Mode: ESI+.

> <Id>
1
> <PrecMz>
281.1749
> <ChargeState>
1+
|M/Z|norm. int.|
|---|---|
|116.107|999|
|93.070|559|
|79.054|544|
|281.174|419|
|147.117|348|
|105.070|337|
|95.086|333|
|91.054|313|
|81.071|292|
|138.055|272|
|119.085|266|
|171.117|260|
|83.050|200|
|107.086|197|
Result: Tentative composition C16H25O4+. Retention time: 202 s.
Chance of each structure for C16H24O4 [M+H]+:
  CC1CCCC=CC2CC(O)CC2C(O)C=CC(=O)O1 (20%)
  none of these (80%)
Peaks:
  79.054 C6H7+
  81.071 C6H9+
  83.050 C5H7O+
  91.054 C7H7+
  93.070 C7H9+
  95.086 C7H11+
  105.070 C8H9+
  107.086 C8H11+
  119.085 C9H11+
  147.117 C11H15+
  171.117 C13H15+
  281.174 precursor

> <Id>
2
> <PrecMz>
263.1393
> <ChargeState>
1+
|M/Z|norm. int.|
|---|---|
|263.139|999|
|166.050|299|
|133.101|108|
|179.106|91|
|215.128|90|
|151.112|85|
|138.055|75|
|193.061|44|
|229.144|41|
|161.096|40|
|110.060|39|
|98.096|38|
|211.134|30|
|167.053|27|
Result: Tentative composition C14H19N2O3+. A better scan would help confirm this. Retention time: 202 s.
Chance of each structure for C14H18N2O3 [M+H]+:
  Methohexital, C=CCC1(C(C)C#CCC)C(=O)NC(=O)N(C)C1=O (35%)
  none of these (65%)
Peaks:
  98.096 C6H12N+
  110.060 C6H8NO+
  133.101 C10H13+
  138.055 C7H8NO2+
  151.112 C10H15O+
  161.096 C11H13O+
  166.050 C8H8NO3+ loss of C6H11N
  179.106 C11H15O2+ loss of C3H4N2O
  193.061 C9H9N2O3+ loss of C5H10
  263.139 precursor

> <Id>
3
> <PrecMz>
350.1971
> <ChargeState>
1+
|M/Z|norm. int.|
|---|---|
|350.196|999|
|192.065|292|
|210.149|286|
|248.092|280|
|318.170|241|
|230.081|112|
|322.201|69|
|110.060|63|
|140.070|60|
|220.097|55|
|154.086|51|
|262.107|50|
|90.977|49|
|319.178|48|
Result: Neutral losses: CO to 322.201, CH4O to 318.170. Tentative formulas, best first: C19H28NO5+ (77% of fragment height). Retention time: 202 s.

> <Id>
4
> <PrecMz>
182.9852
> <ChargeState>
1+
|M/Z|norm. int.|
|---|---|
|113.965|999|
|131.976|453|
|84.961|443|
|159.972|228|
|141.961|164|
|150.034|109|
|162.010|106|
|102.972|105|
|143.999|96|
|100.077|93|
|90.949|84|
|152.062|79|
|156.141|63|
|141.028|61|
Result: Reads as inorganic or metal-containing ion. Retention time: 203 s.

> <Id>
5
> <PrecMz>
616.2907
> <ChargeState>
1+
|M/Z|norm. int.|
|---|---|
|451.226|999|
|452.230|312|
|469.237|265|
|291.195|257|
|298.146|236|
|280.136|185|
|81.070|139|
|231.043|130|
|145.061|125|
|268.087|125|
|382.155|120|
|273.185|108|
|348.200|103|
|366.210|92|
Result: Tentative composition C28H46N3O10S+. This ion alone may not settle the call. Retention time: 204 s.
Peaks:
  81.070 C6H9+
  145.061 C5H9N2O3+
  268.087 C18H10N3+
  273.185 C18H25O2+
  280.136 C15H22NO2S+
  291.195 C18H27O3+
  298.146 C15H24NO3S+
  469.237 C23H37N2O6S+

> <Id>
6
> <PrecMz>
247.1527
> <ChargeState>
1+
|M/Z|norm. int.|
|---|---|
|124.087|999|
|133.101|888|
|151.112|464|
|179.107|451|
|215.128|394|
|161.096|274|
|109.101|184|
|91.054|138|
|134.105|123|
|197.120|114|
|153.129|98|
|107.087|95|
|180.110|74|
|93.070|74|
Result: Likely formula C12H22O5 ([M+H]+, ion C12H23O5+). Retention time: 204 s.
Peaks:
  91.054 C7H7+
  93.070 C7H9+
  109.101 C8H13+
  133.101 C10H13+
  151.112 C10H15O+ loss of C2H8O4
  161.096 C11H13O+ loss of CH10O4
  179.107 C11H15O2+ loss of CH8O3
  215.128 C11H19O4+ loss of CH4O

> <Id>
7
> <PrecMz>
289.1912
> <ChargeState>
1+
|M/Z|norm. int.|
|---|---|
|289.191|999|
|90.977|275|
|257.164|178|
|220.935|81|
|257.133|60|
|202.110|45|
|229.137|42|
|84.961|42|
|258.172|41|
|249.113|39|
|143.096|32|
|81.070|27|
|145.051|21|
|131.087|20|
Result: Tentative composition C17H25N2O2+. Retention time: 204 s.

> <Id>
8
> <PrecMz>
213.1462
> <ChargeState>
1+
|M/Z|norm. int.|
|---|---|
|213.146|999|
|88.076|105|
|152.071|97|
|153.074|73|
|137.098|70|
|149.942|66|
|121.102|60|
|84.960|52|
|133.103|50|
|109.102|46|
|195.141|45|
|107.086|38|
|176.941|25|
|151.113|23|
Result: No confident match or formula. Retention time: 205 s.

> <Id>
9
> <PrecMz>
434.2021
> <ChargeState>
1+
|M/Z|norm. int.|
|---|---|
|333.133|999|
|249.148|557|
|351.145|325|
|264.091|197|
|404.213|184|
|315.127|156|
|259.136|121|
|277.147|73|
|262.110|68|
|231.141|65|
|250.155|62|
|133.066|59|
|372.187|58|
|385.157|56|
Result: Likely formula C19H28O10 ([M+NH4]+, ion C19H32NO10+). A better scan would help confirm this. Retention time: 205 s.
Peaks:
  133.066 C9H9O+
  249.148 C15H21O3+
  315.127 C11H23O10+
  333.133 C18H21O6+
  351.145 C18H23O7+ loss of CH9NO3

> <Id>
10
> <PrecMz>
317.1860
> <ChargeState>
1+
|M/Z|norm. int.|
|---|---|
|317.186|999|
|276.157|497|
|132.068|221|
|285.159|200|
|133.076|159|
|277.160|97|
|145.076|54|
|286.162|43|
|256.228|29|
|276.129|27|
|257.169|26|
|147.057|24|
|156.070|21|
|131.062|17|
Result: Tentative composition C18H25N2O3+. Class: Quinolines and derivatives. Retention time: 205 s.
Peaks:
  132.068 C8H8N2+•
  133.076 C8H9N2+
  145.076 C9H9N2+
  285.159 C17H21N2O2+ loss of CH4O
  317.186 precursor

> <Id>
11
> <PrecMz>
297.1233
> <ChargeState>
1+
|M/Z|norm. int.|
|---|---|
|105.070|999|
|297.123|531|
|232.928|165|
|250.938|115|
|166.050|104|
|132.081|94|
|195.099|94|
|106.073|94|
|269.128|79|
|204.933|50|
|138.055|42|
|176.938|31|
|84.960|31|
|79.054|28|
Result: Tentative composition C17H17N2O3+. Retention time: 206 s.
Chance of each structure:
  CCc1cc(=O)oc2nc(CCc3ccccc3)[nH]c(=O)c12 as [M+H]+ (5%)
  COc1cc2c(cc1O)N=CC1CC3C=CC=CC3N1C2=O as [M+H]+ (4%)
  O=C(O)C1=CC(=CC=NCCc2ccccc2)CC(C(=O)O)N1 as [M+H-H2O]+ (4%)
  none of these (87%)
Peaks:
  105.070 C8H9+
  132.081 C9H10N+
  138.055 C7H8NO2+
  166.050 C8H8NO3+
  269.128 C16H17N2O2+ loss of CO
  297.123 precursor

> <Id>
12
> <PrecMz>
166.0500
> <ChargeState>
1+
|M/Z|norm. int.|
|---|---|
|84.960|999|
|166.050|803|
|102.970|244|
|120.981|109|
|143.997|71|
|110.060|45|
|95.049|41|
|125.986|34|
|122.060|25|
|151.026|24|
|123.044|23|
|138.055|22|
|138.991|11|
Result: Probably not a sample metabolite as such: calcium adduct ion, CaC2H12N3O3+. Retention time: 206 s.

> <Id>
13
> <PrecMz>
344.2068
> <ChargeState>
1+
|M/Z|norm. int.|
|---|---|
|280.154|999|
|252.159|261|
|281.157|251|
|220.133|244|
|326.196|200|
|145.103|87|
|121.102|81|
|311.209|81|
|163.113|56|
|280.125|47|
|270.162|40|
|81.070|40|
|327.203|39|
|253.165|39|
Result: Neutral losses: H2O to 326.196. Tentative formulas, best first: C17H30NO6+ (58% of fragment height). If C17H30NO6+: peaks explained: 326.196 C17H28NO5+, 280.154 C15H22NO4+, 252.159 C14H22NO3+. Retention time: 206 s.

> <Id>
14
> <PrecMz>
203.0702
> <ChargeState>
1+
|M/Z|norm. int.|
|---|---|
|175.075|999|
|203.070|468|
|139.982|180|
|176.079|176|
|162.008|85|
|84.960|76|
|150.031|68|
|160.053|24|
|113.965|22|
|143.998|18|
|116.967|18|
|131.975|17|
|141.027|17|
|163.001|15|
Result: Tentative composition C12H11O3+. Retention time: 207 s.
Peaks:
  175.075 C11H11O2+ loss of CO
  203.070 precursor

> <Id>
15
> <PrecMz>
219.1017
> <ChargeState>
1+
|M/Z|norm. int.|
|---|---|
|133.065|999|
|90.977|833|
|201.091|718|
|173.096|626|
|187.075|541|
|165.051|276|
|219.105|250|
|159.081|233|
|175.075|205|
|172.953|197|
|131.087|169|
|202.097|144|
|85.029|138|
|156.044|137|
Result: Likely formula C13H14O3 ([M+H]+, ion C13H15O3+). Retention time: 207 s.
Peaks:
  85.029 C4H5O2+
  133.065 C9H9O+ loss of C4H6O2
  159.081 C11H11O+ loss of C2H4O2
  173.096 C12H13O+ loss of CH2O2
  175.075 C11H11O2+ loss of C2H4O
  187.075 C12H11O2+ loss of CH4O
  201.091 C13H13O2+ loss of H2O

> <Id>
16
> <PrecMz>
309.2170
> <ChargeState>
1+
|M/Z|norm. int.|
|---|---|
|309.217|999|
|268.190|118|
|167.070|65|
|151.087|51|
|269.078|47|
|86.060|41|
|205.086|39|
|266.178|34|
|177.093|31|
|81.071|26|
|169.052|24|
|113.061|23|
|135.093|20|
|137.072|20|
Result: Small ions: 113.061 C6H9O2+, 86.060 C4H8NO+, 81.071 C6H9+. Tentative formulas, best first: C17H29N2O3+ (52% of fragment height). Retention time: 207 s.

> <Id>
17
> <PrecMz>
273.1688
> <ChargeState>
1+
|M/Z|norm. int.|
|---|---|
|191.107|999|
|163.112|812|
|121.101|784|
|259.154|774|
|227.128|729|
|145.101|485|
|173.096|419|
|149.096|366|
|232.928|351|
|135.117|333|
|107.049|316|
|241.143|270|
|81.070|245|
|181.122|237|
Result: Likely formula C14H24O5 ([M+H]+, ion C14H25O5+). Retention time: 207 s.
Peaks:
  81.070 C6H9+
  107.049 C7H7O+
  121.101 C9H13+
  135.117 C10H15+
  145.101 C11H13+
  149.096 C10H13O+
  163.112 C11H15O+
  173.096 C12H13O+
  181.122 C11H17O2+ loss of C3H8O3
  191.107 C12H15O2+ loss of C2H10O3
  227.128 C12H19O4+ loss of C2H6O
  241.143 C13H21O4+ loss of CH4O
  259.154 C13H23O5+ loss of CH2

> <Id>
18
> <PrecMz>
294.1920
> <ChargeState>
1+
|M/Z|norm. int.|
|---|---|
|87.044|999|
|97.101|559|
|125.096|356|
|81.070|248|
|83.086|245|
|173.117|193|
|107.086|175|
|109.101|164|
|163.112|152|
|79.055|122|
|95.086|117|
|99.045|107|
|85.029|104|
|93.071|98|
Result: Tentative composition C13H28NO6+. Retention time: 208 s.
Peaks:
  79.055 C6H7+
  81.070 C6H9+
  83.086 C6H11+
  85.029 C4H5O2+
  87.044 C4H7O2+
  93.071 C7H9+
  95.086 C7H11+
  97.101 C7H13+
  99.045 C5H7O2+
  107.086 C8H11+
  109.101 C8H13+
  125.096 C8H13O+
  163.112 C11H15O+
  173.117 C9H17O3+

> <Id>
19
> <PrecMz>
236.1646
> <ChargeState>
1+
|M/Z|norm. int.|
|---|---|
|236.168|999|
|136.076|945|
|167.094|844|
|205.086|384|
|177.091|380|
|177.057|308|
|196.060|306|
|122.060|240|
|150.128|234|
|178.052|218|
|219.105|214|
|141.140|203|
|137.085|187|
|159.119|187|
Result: Neutral losses: C3H9N to 177.091. Small ions: 150.128 C10H16N+. Retention time: 209 s.

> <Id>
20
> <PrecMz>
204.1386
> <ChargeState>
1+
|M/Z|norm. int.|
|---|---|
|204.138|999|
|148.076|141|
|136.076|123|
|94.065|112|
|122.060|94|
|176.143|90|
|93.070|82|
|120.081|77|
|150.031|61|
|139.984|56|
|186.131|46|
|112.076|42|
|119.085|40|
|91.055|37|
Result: Tentative composition C13H18NO+. This ion alone may not settle the call. Retention time: 209 s.
Peaks:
  91.055 C7H7+
  93.070 C7H9+
  94.065 C6H8N+
  112.076 C6H10NO+ loss of C7H8
  119.085 C9H11+ loss of C4H7NO
  120.081 C8H10N+ loss of C5H8O
  122.060 C7H8NO+ loss of C6H10
  136.076 C8H10NO+ loss of C5H8
  148.076 C9H10NO+ loss of C4H8
  176.143 C12H18N+ loss of CO
  204.138 precursor

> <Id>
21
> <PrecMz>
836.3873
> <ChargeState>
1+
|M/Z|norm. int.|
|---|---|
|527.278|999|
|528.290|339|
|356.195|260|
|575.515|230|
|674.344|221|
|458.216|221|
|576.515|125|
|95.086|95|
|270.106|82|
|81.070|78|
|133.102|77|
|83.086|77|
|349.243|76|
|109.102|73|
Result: Small ions: 133.102 C10H13+, 109.102 C8H13+, 95.086 C7H11+, 83.086 C6H11+, 81.070 C6H9+. Retention time: 209 s.

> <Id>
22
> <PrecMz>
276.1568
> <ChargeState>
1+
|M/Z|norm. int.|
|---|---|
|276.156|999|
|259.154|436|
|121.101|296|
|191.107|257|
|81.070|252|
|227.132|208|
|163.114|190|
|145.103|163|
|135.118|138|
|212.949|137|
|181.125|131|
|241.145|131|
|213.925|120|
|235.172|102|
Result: The ion is C14H23NNaO3+. This ion alone may not settle the call. Retention time: 210 s.

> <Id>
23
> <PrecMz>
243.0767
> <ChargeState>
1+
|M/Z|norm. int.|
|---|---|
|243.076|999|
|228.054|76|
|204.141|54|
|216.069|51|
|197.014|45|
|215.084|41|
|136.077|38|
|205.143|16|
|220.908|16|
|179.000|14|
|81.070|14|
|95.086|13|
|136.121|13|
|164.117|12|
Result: Tentative composition C13H11N2O3+. Retention time: 211 s.

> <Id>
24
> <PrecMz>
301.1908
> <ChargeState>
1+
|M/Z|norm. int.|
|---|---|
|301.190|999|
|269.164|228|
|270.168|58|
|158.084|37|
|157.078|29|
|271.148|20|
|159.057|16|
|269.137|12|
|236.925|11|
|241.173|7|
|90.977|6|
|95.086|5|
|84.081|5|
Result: Tentative composition C18H25N2O2+. Retention time: 211 s.
Peaks:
  158.084 C10H10N2+•
  269.164 C17H21N2O+ loss of CH4O
  301.190 precursor

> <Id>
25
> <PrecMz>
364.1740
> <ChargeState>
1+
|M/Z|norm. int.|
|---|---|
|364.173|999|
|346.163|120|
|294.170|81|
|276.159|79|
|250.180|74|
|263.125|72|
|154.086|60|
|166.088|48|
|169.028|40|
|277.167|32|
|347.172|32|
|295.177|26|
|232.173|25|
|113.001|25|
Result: Neutral losses: H2O to 346.163. Retention time: 212 s.

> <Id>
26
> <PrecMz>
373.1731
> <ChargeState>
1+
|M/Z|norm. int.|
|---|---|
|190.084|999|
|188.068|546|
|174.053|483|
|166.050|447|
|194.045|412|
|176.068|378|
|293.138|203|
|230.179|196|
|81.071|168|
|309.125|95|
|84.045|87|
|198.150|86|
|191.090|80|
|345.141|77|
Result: Small ions: 84.045 C4H6NO+, 81.071 C6H9+. Retention time: 213 s.

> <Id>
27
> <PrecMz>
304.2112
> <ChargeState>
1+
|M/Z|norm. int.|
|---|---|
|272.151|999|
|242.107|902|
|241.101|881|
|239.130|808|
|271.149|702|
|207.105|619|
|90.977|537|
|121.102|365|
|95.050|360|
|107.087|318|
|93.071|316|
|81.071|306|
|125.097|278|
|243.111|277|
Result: Small ions: 125.097 C8H13O+, 121.102 C9H13+, 107.087 C8H11+, 95.050 C6H7O+, 93.071 C7H9+, 81.071 C6H9+. Retention time: 213 s.

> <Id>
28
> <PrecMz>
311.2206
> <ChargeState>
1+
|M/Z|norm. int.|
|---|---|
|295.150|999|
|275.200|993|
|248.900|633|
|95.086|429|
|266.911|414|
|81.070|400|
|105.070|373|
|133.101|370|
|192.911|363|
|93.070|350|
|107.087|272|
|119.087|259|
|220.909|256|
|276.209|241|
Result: The ion is C18H31O4+. Retention time: 215 s.

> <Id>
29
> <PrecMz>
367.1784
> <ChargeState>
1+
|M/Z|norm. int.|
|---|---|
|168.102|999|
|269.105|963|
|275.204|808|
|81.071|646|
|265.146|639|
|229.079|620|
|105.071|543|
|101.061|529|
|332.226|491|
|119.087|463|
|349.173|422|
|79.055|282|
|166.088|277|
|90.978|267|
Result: Small ions: 101.061 C5H9O2+, 81.071 C6H9+, 79.055 C6H7+. Retention time: 215 s.

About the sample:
Sample origin: Zea mays with Bacillus subtilis
Mass spectrometer: Q-Exactive
Preparation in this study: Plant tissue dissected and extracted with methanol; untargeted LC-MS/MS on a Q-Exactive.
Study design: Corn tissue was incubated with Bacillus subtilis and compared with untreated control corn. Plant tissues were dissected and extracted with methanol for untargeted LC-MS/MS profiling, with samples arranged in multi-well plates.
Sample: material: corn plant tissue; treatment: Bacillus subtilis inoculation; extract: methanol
Data set: Corn-Bacillus Interaction V
